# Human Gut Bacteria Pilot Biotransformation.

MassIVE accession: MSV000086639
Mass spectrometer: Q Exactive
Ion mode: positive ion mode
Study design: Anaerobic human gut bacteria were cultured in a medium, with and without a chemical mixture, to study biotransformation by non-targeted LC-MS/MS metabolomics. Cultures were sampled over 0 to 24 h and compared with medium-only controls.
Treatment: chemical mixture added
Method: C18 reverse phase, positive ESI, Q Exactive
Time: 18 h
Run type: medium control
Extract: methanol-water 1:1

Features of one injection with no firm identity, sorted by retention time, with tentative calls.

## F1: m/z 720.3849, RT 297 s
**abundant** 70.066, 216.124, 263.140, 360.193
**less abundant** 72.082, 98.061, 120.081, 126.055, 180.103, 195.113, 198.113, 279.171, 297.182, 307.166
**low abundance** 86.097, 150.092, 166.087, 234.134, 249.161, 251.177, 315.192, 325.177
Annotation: Low-mass fragments fit 126.055 C6H8NO2+, 120.081 C8H10N+, 98.061 C5H8NO+.

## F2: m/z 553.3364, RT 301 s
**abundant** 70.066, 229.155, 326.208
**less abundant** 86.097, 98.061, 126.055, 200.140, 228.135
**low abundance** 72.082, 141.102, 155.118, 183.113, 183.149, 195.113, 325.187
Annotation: [M+H]+ of C26H44N6O7; a weak lead is CCC(C)C(NC(=O)C(N)CC(N)=O)C(=O)N1CCCC1C(=O)N1CCCC1C(=O)NC(CC(C)C)C(=O)O or something close to it. Likely class: Polypeptides. This scan alone may not settle the call. Estimated probability 0.52.
Peak assignments: m/z 326.208 C16H28N3O4+; m/z 229.155 C11H21N2O3+; m/z 228.135 C10H18N3O3+; m/z 200.140 C9H18N3O2+; m/z 183.113 C9H15N2O2+; m/z 155.118 C8H15N2O+; m/z 126.055 C6H8NO2+; m/z 98.061 C5H8NO+; m/z 86.097 C5H12N+; m/z 70.066 C4H8N+
Ranked candidates for C26H44N6O7 [M+H]+: CCC(C)C(NC(=O)C(N)CC(N)=O)C(=O)N1CCCC1C(=O)N1CCCC1C(=O)NC(CC(C)C)C(=O)O, p=0.30; CCC(C)C(NC(=O)C1CCCN1C(=O)C1CCCN1C(=O)C(NC(=O)C(N)CC(N)=O)C(C)CC)C(=O)O (in silico), p=0.09; something else, p=0.61

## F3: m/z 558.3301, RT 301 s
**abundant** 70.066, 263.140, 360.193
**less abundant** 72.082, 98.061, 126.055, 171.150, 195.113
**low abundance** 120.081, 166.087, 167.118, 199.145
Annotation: [M+H]+ of C29H43N5O6; probably CC(C)C(N)C(=O)NC(C(=O)N1CCCC1C(=O)N1CCCC1C(=O)NC(Cc1ccccc1)C(=O)O)C(C)C or a near isomer. Likely class: Polypeptides. Estimated probability 0.77.
Peak assignments: m/z 360.193 C19H26N3O4+; m/z 263.140 C14H19N2O3+; m/z 199.145 C10H19N2O2+; m/z 195.113 C10H15N2O2+; m/z 171.150 C9H19N2O+; m/z 126.055 C6H8NO2+; m/z 98.061 C5H8NO+; m/z 72.082 C4H10N+; m/z 70.066 C4H8N+
Ranked candidates for C29H43N5O6 [M+H]+: CC(C)C(N)C(=O)NC(C(=O)N1CCCC1C(=O)N1CCCC1C(=O)NC(Cc1ccccc1)C(=O)O)C(C)C, p=0.77; something else, p=0.23

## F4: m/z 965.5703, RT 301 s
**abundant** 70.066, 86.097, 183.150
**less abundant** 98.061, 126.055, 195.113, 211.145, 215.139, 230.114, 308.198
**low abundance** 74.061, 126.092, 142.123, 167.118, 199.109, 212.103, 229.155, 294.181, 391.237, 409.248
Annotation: Ion formula probably C45H77N10O13+. Estimated probability 0.61.
Peak assignments: m/z 308.198 C16H26N3O3+; m/z 230.114 C9H16N3O4+; m/z 215.139 C10H19N2O3+; m/z 211.145 C11H19N2O2+; m/z 195.113 C10H15N2O2+; m/z 183.150 C10H19N2O+; m/z 126.055 C6H8NO2+; m/z 98.061 C5H8NO+; m/z 86.097 C5H12N+; m/z 70.066 C4H8N+
Ranked candidates for C45H76N10O13 [M+H]+: CCC(C)C(N)C(=O)N1CCCC1C(=O)N1CCCC1C(=O)NC(CC(C)C)C(=O)NC(C(=O)NC(CCC(N)=O)C(=O)NC(C(=O)N1CCCC1C(=O)NC(C(=O)O)C(C)C)C(C)O)C(C)O, p=0.12; something else, p=0.88

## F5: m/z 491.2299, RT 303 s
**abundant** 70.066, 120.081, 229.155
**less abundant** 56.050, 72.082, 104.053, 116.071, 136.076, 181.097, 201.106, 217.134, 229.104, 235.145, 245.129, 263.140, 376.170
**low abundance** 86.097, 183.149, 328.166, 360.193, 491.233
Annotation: Ion formula probably C19H35N6O7S+. The call may need more than this one scan. Estimated probability 0.53.
Peak assignments: m/z 491.233 C19H35N6O7S+ (precursor); m/z 376.170 C17H24N6O2S+•; m/z 263.140 C14H19N2O3+; m/z 245.129 C14H17N2O2+; m/z 235.145 C13H19N2O2+; m/z 229.155 C11H21N2O3+; m/z 229.104 C6H17N2O7+; m/z 217.134 C13H17N2O+; m/z 201.106 C9H17N2OS+; m/z 181.097 C9H13N2O2+; m/z 136.076 C8H10NO+; m/z 120.081 C8H10N+; m/z 116.071 C5H10NO2+; m/z 104.053 C4H10NS+; m/z 86.097 C5H12N+; m/z 72.082 C4H10N+; m/z 70.066 C4H8N+; m/z 56.050 C3H6N+

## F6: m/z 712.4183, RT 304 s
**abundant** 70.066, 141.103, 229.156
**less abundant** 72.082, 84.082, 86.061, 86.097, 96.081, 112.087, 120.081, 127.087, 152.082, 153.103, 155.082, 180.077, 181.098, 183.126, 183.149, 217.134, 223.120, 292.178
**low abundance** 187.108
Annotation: Low-mass fragments fit 155.082 C7H11N2O2+, 153.103 C8H13N2O+, 152.082 C7H10N3O+, 141.103 C7H13N2O+, 127.087 C6H11N2O+, 120.081 C8H10N+, 112.087 C5H10N3+, 96.081 C6H10N+, 86.097 C5H12N+, 86.061 C4H8NO+, 84.082 C5H10N+.

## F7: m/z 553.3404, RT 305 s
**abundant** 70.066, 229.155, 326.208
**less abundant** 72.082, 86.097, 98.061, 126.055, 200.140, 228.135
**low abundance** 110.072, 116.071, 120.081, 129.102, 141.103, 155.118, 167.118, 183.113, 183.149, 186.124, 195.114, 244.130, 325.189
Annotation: Low-mass fragments fit 126.055 C6H8NO2+, 98.061 C5H8NO+, 86.097 C5H12N+. Commonly read as 86.097 (leucine or isoleucine immonium), though other structures fit.

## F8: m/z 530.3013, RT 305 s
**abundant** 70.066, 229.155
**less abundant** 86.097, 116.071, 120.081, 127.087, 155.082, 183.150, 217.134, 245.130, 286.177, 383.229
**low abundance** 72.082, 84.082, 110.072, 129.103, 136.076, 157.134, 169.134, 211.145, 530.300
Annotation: [M+H]+ of C27H39N5O6; a weak lead is CCC(C)C(NC(=O)C1CCCN1C(=O)CNC(=O)C1CCCN1C(=O)C(N)Cc1ccccc1)C(=O)O or something close to it. Likely class: Polypeptides. Estimated probability 0.53.
Peak assignments: m/z 530.300 C27H40N5O6+ (precursor); m/z 383.229 C18H31N4O5+; m/z 286.177 C13H24N3O4+; m/z 245.130 C14H17N2O2+; m/z 229.155 C11H21N2O3+; m/z 217.134 C13H17N2O+; m/z 183.150 C10H19N2O+; m/z 157.134 C8H17N2O+; m/z 155.082 C7H11N2O2+; m/z 127.087 C6H11N2O+; m/z 120.081 C8H10N+; m/z 116.071 C5H10NO2+; m/z 86.097 C5H12N+; m/z 72.082 C4H10N+; m/z 70.066 C4H8N+
Ranked candidates for C27H39N5O6 [M+H]+: CCC(C)C(NC(=O)C1CCCN1C(=O)CNC(=O)C1CCCN1C(=O)C(N)Cc1ccccc1)C(=O)O, p=0.40; CC(C)CC(NC(=O)C1CCCN1C(=O)CNC(=O)C1CCCN1C(=O)C(N)Cc1ccccc1)C(=O)O (in silico), p=0.04; something else, p=0.56

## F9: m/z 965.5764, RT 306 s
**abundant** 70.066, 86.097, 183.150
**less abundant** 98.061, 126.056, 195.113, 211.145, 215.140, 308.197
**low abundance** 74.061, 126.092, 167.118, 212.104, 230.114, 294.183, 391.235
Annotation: Low-mass fragments fit 126.056 C6H8NO2+, 98.061 C5H8NO+, 86.097 C5H12N+. Commonly read as 86.097 (leucine or isoleucine immonium), though other structures fit.

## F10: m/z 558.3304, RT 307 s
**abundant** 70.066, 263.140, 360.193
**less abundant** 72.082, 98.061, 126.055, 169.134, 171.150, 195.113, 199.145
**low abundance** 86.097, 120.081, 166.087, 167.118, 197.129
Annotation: [M+H]+ of C29H43N5O6; probably CC(C)C(N)C(=O)NC(C(=O)N1CCCC1C(=O)N1CCCC1C(=O)NC(Cc1ccccc1)C(=O)O)C(C)C or a near isomer. Likely class: Polypeptides. Estimated probability 0.77.
Peak assignments: m/z 360.193 C19H26N3O4+; m/z 263.140 C14H19N2O3+; m/z 199.145 C10H19N2O2+; m/z 195.113 C10H15N2O2+; m/z 171.150 C9H19N2O+; m/z 169.134 C9H17N2O+; m/z 126.055 C6H8NO2+; m/z 98.061 C5H8NO+; m/z 72.082 C4H10N+; m/z 70.066 C4H8N+
Ranked candidates for C29H43N5O6 [M+H]+: CC(C)C(N)C(=O)NC(C(=O)N1CCCC1C(=O)N1CCCC1C(=O)NC(Cc1ccccc1)C(=O)O)C(C)C, p=0.77; something else, p=0.23

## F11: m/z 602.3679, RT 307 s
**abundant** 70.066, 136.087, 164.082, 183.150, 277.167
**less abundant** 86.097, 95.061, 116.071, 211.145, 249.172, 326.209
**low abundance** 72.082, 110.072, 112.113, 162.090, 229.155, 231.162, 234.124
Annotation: Low-mass fragments fit 136.087 C7H10N3+, 116.071 C5H10NO2+, 95.061 C5H7N2+, 86.097 C5H12N+.

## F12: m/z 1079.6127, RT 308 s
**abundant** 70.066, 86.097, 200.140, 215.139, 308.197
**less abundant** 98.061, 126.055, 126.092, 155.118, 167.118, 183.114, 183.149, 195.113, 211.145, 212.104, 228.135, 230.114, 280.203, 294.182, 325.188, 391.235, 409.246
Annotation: [M+H]+ of C49H82N12O15; a weak lead is CCC(C)C(NC(=O)C(N)CC(N)=O)C(=O)N1CCCC1C(=O)N1CCCC1C(=O)NC(CC(C)C)C(=O)NC(C(=O)NC(CCC(N)=O)C(=O)NC(C(=O)N1CCCC1C(=O)NC(C(=O)O)C(C)C)C(C)O)C(C)O or something close to it. Estimated probability 0.52.
Peak assignments: m/z 308.197 C16H26N3O3+; m/z 294.182 C15H24N3O3+; m/z 280.203 C15H26N3O2+; m/z 230.114 C9H16N3O4+; m/z 228.135 C10H18N3O3+; m/z 215.139 C10H19N2O3+; m/z 212.104 C9H14N3O3+; m/z 211.145 C11H19N2O2+; m/z 200.140 C9H18N3O2+; m/z 195.113 C10H15N2O2+; m/z 183.149 C10H19N2O+; m/z 183.114 C9H15N2O2+; m/z 167.118 C9H15N2O+; m/z 155.118 C8H15N2O+; m/z 126.092 C7H12NO+; m/z 126.055 C6H8NO2+; m/z 98.061 C5H8NO+; m/z 86.097 C5H12N+; m/z 70.066 C4H8N+
Ranked candidates for C49H82N12O15 [M+H]+: CCC(C)C(NC(=O)C(N)CC(N)=O)C(=O)N1CCCC1C(=O)N1CCCC1C(=O)NC(CC(C)C)C(=O)NC(C(=O)NC(CCC(N)=O)C(=O)NC(C(=O)N1CCCC1C(=O)NC(C(=O)O)C(C)C)C(C)O)C(C)O, p=0.25; something else, p=0.75

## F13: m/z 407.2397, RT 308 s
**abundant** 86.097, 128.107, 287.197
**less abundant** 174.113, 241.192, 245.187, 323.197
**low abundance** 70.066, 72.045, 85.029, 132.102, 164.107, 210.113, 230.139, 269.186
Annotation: Losses from the precursor: C6H10O5 to 245.187. Tentative formulas, best first: C18H35N2O8+, score 0.71. Assuming C18H35N2O8+: fragments: 323.197 C17H27N2O4+, 287.197 C14H27N2O4+, 245.187 C12H25N2O3+, 241.192 C13H25N2O2+, 230.139 C11H20NO4+, 174.113 C8H16NO3+, 164.107 C10H14NO+, 128.107 C7H14NO+, 86.097 C5H12N+.

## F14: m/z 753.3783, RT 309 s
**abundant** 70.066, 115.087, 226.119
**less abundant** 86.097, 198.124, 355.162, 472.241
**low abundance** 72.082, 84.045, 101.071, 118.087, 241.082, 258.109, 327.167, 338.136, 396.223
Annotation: Ion C33H53N8O12+, likely [M+H]+ of C33H52N8O12; structure open. Likely class: Polypeptides. Estimated probability 0.78.
Peak assignments: m/z 226.119 C10H16N3O3+; m/z 198.124 C9H16N3O2+; m/z 118.087 C5H12NO2+; m/z 115.087 C5H11N2O+; m/z 86.097 C5H12N+; m/z 72.082 C4H10N+; m/z 70.066 C4H8N+
Ranked candidates for C33H52N8O12 [M+H]+: CC(C)CC(NC(=O)CNC(=O)C1CCC(=O)N1)C(=O)N1CCCC1C(=O)NC(CCC(N)=O)C(=O)NC(CCC(=O)O)C(=O)NC(C(=O)O)C(C)C (in silico), p=0.06; CCC(C)C(NC(=O)CNC(=O)C1CCC(=O)N1)C(=O)N1CCCC1C(=O)NC(CCC(N)=O)C(=O)NC(CCC(=O)O)C(=O)NC(C(=O)O)C(C)C (in silico), p=0.04; something else, p=0.90

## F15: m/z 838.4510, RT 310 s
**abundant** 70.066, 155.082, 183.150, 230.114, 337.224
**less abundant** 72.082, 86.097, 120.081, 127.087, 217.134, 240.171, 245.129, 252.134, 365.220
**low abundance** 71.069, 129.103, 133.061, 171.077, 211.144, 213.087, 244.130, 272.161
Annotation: [M+H]+ of C41H59N9O10; a weak lead is CCC(C)C(NC(=O)C1CCCN1C(=O)CNC(=O)C1CCCN1C(=O)C(Cc1ccccc1)NC(=O)C1CCCN1)C(=O)N1CCCC1C(=O)NC(CC(N)=O)C(=O)O or something close to it. Likely class: Peptidomimetics. Estimated probability 0.51.
Peak assignments: m/z 252.134 C12H18N3O3+; m/z 245.129 C14H17N2O2+; m/z 240.171 C12H22N3O2+; m/z 230.114 C9H16N3O4+; m/z 217.134 C13H17N2O+; m/z 213.087 C9H13N2O4+; m/z 183.150 C10H19N2O+; m/z 171.077 C7H11N2O3+; m/z 155.082 C7H11N2O2+; m/z 127.087 C6H11N2O+; m/z 120.081 C8H10N+; m/z 86.097 C5H12N+; m/z 72.082 C4H10N+; m/z 70.066 C4H8N+
Ranked candidates for C41H59N9O10 [M+H]+: CCC(C)C(NC(=O)C1CCCN1C(=O)CNC(=O)C1CCCN1C(=O)C(Cc1ccccc1)NC(=O)C1CCCN1)C(=O)N1CCCC1C(=O)NC(CC(N)=O)C(=O)O, p=0.42; CC(C)CC(NC(=O)C1CCCN1C(=O)CNC(=O)C1CCCN1C(=O)C(Cc1ccccc1)NC(=O)C1CCCN1)C(=O)N1CCCC1C(=O)NC(CC(N)=O)C(=O)O (in silico), p=0.03; something else, p=0.55
